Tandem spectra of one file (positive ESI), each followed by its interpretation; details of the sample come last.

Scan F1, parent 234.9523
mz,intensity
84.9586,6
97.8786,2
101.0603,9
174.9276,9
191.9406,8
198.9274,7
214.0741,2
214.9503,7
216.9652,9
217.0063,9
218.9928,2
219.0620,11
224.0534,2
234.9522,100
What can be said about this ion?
Reads as inorganic or metal-containing ion. A better scan would help confirm this. RT = 51 s

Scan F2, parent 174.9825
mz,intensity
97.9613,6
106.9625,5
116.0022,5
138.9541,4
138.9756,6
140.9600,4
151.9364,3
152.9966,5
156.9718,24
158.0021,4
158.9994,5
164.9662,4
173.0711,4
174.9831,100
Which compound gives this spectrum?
Reads as inorganic or metal-containing ion. A better scan would help confirm this. RT = 57 s

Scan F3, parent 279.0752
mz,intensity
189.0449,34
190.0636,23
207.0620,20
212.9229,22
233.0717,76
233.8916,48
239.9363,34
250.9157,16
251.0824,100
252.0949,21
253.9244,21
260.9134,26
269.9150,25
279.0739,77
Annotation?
Best ion formula, uncertain: C16H11N2O3+. A better scan would help confirm this. Some main peaks are unassigned, so the spectrum may be mixed. RT = 47 s

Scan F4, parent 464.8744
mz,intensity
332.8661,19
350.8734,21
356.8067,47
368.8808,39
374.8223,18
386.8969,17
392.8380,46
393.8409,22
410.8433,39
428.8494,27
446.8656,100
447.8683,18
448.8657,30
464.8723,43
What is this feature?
Losses from the precursor: H2O to 446.8656, 3 H2O to 410.8433. RT = 60 s

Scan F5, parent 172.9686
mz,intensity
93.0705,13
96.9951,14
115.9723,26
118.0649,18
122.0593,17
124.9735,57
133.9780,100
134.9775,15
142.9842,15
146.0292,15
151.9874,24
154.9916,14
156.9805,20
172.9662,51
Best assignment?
Reads as inorganic or metal-containing ion. A better scan would help confirm this. RT = 51 s

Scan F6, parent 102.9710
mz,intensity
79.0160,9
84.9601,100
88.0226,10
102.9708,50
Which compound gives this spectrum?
Reads as inorganic or metal-containing ion. A better scan would help confirm this. RT = 50 s

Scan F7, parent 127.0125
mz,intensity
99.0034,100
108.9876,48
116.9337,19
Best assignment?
Reads as inorganic or metal-containing ion. A better scan would help confirm this. RT = 62 s

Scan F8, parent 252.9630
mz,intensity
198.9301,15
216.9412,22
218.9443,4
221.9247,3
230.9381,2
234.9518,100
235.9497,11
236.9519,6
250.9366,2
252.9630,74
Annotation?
Reads as inorganic or metal-containing ion. RT = 47 s

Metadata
Sample origin: Homo sapiens
MS platform: maXis
Study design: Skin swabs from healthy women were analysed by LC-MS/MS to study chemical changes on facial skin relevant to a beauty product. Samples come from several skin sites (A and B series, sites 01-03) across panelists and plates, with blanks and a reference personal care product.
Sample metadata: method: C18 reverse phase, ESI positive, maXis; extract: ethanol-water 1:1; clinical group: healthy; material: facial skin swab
Dataset: Shiseido skin samples
